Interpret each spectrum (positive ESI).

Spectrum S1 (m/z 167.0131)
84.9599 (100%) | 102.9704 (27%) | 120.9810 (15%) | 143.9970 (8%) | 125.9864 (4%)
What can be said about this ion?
Reads as inorganic or metal-containing ion. Elutes at 4.4 min.

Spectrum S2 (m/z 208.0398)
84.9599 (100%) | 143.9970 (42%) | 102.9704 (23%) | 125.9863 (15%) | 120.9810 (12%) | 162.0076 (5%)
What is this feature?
Likely calcium adduct ion: CaC7H10N3O2+. Elutes at 4.5 min.

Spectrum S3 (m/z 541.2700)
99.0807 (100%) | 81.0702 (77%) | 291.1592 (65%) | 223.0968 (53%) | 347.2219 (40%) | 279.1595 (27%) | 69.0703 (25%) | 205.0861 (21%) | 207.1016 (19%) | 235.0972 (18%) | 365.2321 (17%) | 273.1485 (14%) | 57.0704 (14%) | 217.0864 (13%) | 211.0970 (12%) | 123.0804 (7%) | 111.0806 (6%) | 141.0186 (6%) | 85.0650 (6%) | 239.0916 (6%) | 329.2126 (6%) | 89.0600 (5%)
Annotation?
By mass alone: 89.0600 C4H9O2+, 81.0702 C6H9+, 69.0703 C5H9+, 57.0704 C4H9+. Ranked ion formulas (unconfirmed): C31H42O6P+, score 0.10. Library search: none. Elutes at 4.5 min.

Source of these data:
Organism: Homo sapiens
Mass spectrometer: Q Exactive
Preparation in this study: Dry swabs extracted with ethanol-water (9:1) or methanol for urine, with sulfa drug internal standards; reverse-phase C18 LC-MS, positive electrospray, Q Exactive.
Extract: methanol
Method: C18 positive ESI, Q Exactive
Material: urine
Clinical group: healthy
Project: Amerindians UrbanizationGradient
